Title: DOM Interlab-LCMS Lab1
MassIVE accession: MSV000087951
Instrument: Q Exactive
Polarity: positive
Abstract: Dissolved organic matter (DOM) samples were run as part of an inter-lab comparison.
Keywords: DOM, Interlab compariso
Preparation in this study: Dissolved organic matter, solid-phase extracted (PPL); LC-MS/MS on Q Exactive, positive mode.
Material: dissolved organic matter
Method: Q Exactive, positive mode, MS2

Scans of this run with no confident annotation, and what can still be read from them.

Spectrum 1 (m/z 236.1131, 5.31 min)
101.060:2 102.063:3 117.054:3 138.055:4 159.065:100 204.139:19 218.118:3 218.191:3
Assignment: Likely triacetin, CC(=O)OCC(COC(C)=O)OC(C)=O (C9H14O6, [M+NH4]+).
Fragment ions: 159.065 C7H11O4+ loss of C2H7NO2
Ranked candidates for C9H14O6 [M+NH4]+: triacetin, CC(=O)OCC(COC(C)=O)OC(C)=O 79%; 1,1-diacetyloxypropan-2-yl acetate, CC(=O)OC(C)C(OC(C)=O)OC(C)=O 4%; not listed 17%

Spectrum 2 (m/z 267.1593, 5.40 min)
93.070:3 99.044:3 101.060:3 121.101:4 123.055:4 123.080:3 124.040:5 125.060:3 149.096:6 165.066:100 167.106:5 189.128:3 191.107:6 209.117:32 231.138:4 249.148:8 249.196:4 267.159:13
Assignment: C15H23O4+; most likely C15H22O4 as [M+H]+. No structure assigned. Much of the strong signal is not assigned to this ion.

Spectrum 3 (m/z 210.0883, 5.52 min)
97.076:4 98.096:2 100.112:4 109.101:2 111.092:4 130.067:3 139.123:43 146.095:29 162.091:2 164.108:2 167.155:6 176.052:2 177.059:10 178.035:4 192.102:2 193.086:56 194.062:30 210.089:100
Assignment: By mass alone: 111.092 C6H11N2+, 100.112 C6H14N+, 97.076 C5H9N2+.

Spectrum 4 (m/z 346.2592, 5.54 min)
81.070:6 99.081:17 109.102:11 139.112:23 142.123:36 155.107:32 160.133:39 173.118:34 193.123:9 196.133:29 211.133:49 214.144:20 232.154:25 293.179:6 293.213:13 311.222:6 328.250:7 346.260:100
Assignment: C18H36NO5+; most likely C18H35NO5 as [M+H]+. No structure assigned.
Fragment ions: 81.070 C6H9+; 99.081 C6H11O+; 109.102 C8H13+; 139.112 C9H15O+; 142.123 C8H16NO+; 155.107 C9H15O2+; 160.133 C8H18NO2+; 173.118 C9H17O3+; 214.144 C11H20NO3+; 232.154 C11H22NO4+; 311.222 C18H31O4+ loss of H2O + NH3; 346.260 C18H36NO5+ precursor

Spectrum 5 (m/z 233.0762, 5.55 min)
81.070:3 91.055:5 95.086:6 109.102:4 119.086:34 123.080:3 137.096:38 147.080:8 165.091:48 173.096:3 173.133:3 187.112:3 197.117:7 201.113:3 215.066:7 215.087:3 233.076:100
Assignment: Precursor loses H2O to 215.066. By mass alone: 119.086 C9H11+, 91.055 C7H7+, 81.070 C6H9+. Tentative formulas, best first: C10H18O2PS+ 0.21.

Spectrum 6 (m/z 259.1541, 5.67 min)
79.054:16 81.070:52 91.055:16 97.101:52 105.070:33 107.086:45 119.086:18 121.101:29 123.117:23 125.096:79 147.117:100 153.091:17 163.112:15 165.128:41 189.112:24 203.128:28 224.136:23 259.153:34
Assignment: Tentative composition C13H23O5+.
Fragment ions: 79.054 C6H7+; 81.070 C6H9+; 91.055 C7H7+; 97.101 C7H13+; 105.070 C8H9+; 107.086 C8H11+; 119.086 C9H11+; 123.117 C9H15+; 125.096 C8H13O+; 147.117 C11H15+; 153.091 C9H13O2+; 163.112 C11H15O+ loss of C2H8O4; 165.128 C11H17O+ loss of C2H6O4; 189.112 C9H17O4+ loss of C4H6O; 203.128 C10H19O4+ loss of C3H4O; 259.153 C13H23O5+ precursor
Ranked candidates for C13H22O5 [M+H]+: 8-acetyl homononactic acid, CCC(CC1CCC(C(C)C(=O)O)O1)OC(C)=O 19%; 4-methoxy-6-(2-methoxy-3-oxobutyl)-3,5-dimethyloxan-2-one, COC(CC1OC(=O)C(C)C(OC)C1C)C(C)=O 15%; CC(=O)OC1CC(=O)OC(C(C)CO)CCC1C 5%; not listed 61%

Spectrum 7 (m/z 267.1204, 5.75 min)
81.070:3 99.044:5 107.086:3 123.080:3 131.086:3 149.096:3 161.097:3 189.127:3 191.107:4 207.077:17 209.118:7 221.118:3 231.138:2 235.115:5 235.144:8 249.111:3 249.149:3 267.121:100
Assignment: Composition C12H20NaO5+; not identified further. Another ion of the same compound would help confirm this.
Fragment ions: 81.070 C6H9+; 99.044 C5H7O2+; 107.086 C8H11+; 123.080 C8H11O+; 131.086 C10H11+; 149.096 C10H13O+; 161.097 C11H13O+; 191.107 C12H15O2+ loss of H5NaO3; 209.118 C12H17O3+ loss of H3NaO2; 249.111 C12H18NaO4+ loss of H2O; 267.121 C12H20NaO5+ precursor

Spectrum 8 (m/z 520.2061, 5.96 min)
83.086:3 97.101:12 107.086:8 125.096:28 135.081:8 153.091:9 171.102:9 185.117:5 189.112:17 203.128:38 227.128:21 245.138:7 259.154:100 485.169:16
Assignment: C19H38NO13S+; most likely C19H34O13S as [M+NH4]+. No structure assigned. Class: Glycerolipids.
Fragment ions: 97.101 C7H13+; 107.086 C8H11+; 125.096 C8H13O+; 135.081 C9H11O+; 153.091 C9H13O2+; 171.102 C9H15O3+; 185.117 C10H17O3+; 189.112 C9H17O4+; 203.128 C10H19O4+; 227.128 C12H19O4+; 245.138 C12H21O5+; 259.154 C13H23O5+; 485.169 C19H33O12S+ loss of H2O + NH3
Ranked candidates for C19H34O13S [M+NH4]+: COC(=O)CCCCCCCC(=O)OCC(O)COC1OC(CS(=O)(=O)O)C(O)C(O)C1O (in silico) 15%; COC(=O)CCCCCCCC(=O)OCC(CO)OC1OC(CS(=O)(=O)O)C(O)C(O)C1O (in silico) 3%; not listed 82%

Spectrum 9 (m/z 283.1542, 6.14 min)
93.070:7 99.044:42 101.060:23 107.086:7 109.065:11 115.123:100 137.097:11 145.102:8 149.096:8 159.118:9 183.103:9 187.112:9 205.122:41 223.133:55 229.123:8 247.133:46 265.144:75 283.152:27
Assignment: C15H23O5+; most likely C15H22O5 as [M+H]+. No structure assigned.
Fragment ions: 93.070 C7H9+; 99.044 C5H7O2+; 101.060 C5H9O2+; 107.086 C8H11+; 109.065 C7H9O+; 137.097 C9H13O+; 145.102 C11H13+; 149.096 C10H13O+; 159.118 C12H15+; 183.103 C10H15O3+; 187.112 C13H15O+ loss of C2H8O4; 205.122 C13H17O2+ loss of C2H6O3; 223.133 C13H19O3+ loss of C2H4O2; 229.123 C15H17O2+ loss of 3 H2O; 247.133 C15H19O3+ loss of 2 H2O; 265.144 C15H21O4+ loss of H2O; 283.152 C15H23O5+ precursor

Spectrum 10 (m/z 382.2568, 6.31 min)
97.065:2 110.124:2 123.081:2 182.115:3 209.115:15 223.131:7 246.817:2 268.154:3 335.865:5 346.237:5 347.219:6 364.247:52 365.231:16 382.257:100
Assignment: Tentative composition C19H37NNaO5+.
Fragment ions: 97.065 C6H9O+; 182.115 C8H17NNaO2+; 209.115 C10H18NaO3+; 223.131 C11H20NaO3+; 364.247 C19H35NNaO4+ loss of H2O; 365.231 C19H34NaO5+ loss of NH3; 382.257 C19H37NNaO5+ precursor

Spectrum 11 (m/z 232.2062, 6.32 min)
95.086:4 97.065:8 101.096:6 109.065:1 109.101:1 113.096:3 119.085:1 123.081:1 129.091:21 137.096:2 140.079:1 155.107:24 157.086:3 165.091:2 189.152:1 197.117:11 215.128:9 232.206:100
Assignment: By mass alone: 95.086 C7H11+.

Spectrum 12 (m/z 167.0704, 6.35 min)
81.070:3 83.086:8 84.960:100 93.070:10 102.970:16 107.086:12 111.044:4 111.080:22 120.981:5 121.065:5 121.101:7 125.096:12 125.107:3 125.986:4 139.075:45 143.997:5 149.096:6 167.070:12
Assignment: Composition C9H11O3+; not identified further.

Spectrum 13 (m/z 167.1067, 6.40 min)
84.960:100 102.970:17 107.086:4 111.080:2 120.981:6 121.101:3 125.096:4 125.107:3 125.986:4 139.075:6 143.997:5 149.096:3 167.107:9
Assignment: Tentative composition C10H15O2+. Much of the strong signal is not assigned to this ion.

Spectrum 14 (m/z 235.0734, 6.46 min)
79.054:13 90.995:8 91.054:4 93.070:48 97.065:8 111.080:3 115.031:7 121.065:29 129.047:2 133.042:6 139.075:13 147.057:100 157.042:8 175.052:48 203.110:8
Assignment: Tentative composition C10H16ClO4+.
Fragment ions: 79.054 C6H7+; 90.995 C3H4ClO+; 91.054 C7H7+; 93.070 C7H9+; 97.065 C6H9O+; 115.031 C6H8Cl+; 121.065 C8H9O+; 133.042 C6H10ClO+; 139.075 C8H11O2+ loss of C2H5ClO2; 147.057 C7H12ClO+ loss of C3H4O3; 157.042 C8H10ClO+ loss of C2H6O3; 175.052 C8H12ClO2+ loss of C2H4O2

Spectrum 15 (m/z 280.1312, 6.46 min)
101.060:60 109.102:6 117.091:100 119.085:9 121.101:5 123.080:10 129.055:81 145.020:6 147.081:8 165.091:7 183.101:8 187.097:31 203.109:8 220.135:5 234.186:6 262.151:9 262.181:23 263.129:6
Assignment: By mass alone: 129.055 C6H9O3+, 123.080 C8H11O+, 119.085 C9H11+, 117.091 C6H13O2+, 109.102 C8H13+, 101.060 C5H9O2+. Tentative formulas, best first: C11H23NO5P+ 0.50.

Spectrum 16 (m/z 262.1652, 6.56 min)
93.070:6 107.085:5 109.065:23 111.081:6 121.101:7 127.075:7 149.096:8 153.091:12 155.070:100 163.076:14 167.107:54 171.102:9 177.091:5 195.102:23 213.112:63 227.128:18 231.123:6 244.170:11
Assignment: C12H24NO5+; most likely C12H20O5 as [M+NH4]+. No structure assigned.
Fragment ions: 93.070 C7H9+; 107.085 C8H11+; 109.065 C7H9O+; 111.081 C7H11O+; 127.075 C7H11O2+; 149.096 C10H13O+; 153.091 C9H13O2+; 163.076 C10H11O2+ loss of C2H13NO3; 167.107 C10H15O2+ loss of C2H9NO3; 171.102 C9H15O3+ loss of C3H9NO2; 177.091 C11H13O2+ loss of CH11NO3; 195.102 C11H15O3+ loss of CH9NO2; 213.112 C11H17O4+ loss of CH7NO; 227.128 C12H19O4+ loss of H2O + NH3; 231.123 C11H19O5+ loss of CH5N

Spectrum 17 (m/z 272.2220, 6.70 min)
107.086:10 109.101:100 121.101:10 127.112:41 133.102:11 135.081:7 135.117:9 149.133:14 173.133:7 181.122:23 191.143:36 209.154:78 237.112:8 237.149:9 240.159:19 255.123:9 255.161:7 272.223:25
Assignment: C15H30NO3+; most likely C15H26O3 as [M+NH4]+. No structure assigned.
Fragment ions: 107.086 C8H11+; 109.101 C8H13+; 127.112 C8H15O+; 133.102 C10H13+; 135.081 C9H11O+; 135.117 C10H15+; 149.133 C11H17+; 173.133 C13H17+ loss of C2H13NO3; 191.143 C13H19O+ loss of C2H11NO2; 209.154 C13H21O2+ loss of C2H9NO; 272.223 C15H30NO3+ precursor

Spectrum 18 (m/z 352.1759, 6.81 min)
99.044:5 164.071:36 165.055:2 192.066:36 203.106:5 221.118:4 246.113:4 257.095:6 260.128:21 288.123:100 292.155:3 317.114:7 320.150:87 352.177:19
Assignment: C18H26NO6+; most likely C18H25NO6 as [M+H]+. No structure assigned.
Fragment ions: 99.044 C5H7O2+; 164.071 C9H10NO2+; 192.066 C10H10NO3+; 203.106 C13H15O2+; 221.118 C13H17O3+; 246.113 C14H16NO3+; 260.128 C15H18NO3+ loss of C3H8O3; 288.123 C16H18NO4+ loss of C2H8O2; 320.150 C17H22NO5+ loss of CH4O; 352.177 C18H26NO6+ precursor

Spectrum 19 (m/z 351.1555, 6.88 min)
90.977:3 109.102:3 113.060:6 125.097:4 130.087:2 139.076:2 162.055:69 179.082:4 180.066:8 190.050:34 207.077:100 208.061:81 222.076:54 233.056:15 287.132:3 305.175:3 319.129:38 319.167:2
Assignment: Tentative composition C17H23N2O6+.
Fragment ions: 113.060 C6H9O2+; 162.055 C9H8NO2+; 180.066 C9H10NO3+; 190.050 C10H8NO3+; 207.077 C10H11N2O3+; 208.061 C10H10NO4+; 222.076 C11H12NO4+; 233.056 C11H9N2O4+; 319.129 C16H19N2O5+ loss of CH4O

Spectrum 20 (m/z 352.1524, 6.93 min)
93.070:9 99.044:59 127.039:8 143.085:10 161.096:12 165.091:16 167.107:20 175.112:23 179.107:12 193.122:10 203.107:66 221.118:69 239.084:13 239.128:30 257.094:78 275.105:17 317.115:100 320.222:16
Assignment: Tentative composition C15H27ClNO6+.
Fragment ions: 93.070 C7H9+; 99.044 C5H7O2+; 127.039 C6H7O3+; 143.085 C11H11+; 161.096 C11H13O+; 165.091 C10H13O2+; 167.107 C10H15O2+; 175.112 C12H15O+; 179.107 C11H15O2+; 193.122 C12H17O2+; 203.107 C13H15O2+; 221.118 C13H17O3+; 239.084 C13H16ClO2+; 239.128 C13H19O4+; 257.094 C13H18ClO3+ loss of C2H9NO3; 275.105 C13H20ClO4+ loss of C2H7NO2; 317.115 C15H22ClO5+ loss of H2O + NH3

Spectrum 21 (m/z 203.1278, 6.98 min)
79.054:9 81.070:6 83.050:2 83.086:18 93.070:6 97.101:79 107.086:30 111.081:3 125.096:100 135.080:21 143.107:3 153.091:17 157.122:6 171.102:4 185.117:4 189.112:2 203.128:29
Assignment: [M+H]+ of C10H18O4; a weak lead is COC(=O)CCCCCCCC(=O)O or something close to it.
Fragment ions: 79.054 C6H7+; 81.070 C6H9+; 83.086 C6H11+; 93.070 C7H9+; 97.101 C7H13+; 107.086 C8H11+ loss of C2H8O4; 125.096 C8H13O+ loss of C2H6O3; 135.080 C9H11O+ loss of CH8O3; 153.091 C9H13O2+ loss of CH6O2; 157.122 C9H17O2+ loss of CH2O2; 203.128 C10H19O4+ precursor
Ranked candidates for C10H18O4 [M+H]+: COC(=O)CCCCCCCC(=O)O 46%; Sebacic acid, O=C(O)CCCCCCCCC(=O)O 9%; not listed 45%

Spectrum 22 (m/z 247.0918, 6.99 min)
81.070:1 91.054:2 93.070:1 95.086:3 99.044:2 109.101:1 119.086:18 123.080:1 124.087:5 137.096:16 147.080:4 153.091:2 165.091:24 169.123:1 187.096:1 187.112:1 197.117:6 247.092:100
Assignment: By mass alone: 124.087 C6H10N3+, 119.086 C9H11+, 99.044 C5H7O2+, 95.086 C7H11+, 93.070 C7H9+, 91.054 C7H7+, 81.070 C6H9+.

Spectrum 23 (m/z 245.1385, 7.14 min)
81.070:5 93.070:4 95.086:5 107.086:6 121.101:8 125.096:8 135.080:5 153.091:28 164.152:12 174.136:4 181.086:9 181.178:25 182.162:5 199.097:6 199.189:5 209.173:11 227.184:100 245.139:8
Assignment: Composition C12H21O5+; not identified further. This scan alone may not settle the call. Much of the strong signal is not assigned to this ion.

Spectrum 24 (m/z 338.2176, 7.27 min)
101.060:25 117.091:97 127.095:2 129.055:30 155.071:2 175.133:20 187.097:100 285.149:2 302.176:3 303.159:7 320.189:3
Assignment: C15H32NO7+; most likely C15H28O7 as [M+NH4]+. No structure assigned.
Fragment ions: 101.060 C5H9O2+; 117.091 C6H13O2+; 129.055 C6H9O3+; 175.133 C9H19O3+

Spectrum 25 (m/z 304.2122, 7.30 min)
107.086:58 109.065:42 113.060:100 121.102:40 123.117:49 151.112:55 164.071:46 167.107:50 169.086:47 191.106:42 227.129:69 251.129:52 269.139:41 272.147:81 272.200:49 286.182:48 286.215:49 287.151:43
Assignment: Tentative composition C15H30NO5+. This spectrum alone may not be enough to confirm it.
Fragment ions: 107.086 C8H11+; 109.065 C7H9O+; 113.060 C6H9O2+; 123.117 C9H15+; 151.112 C10H15O+; 164.071 C9H10NO2+; 167.107 C10H15O2+; 191.106 C12H15O2+; 227.129 C12H19O4+ loss of C3H11NO
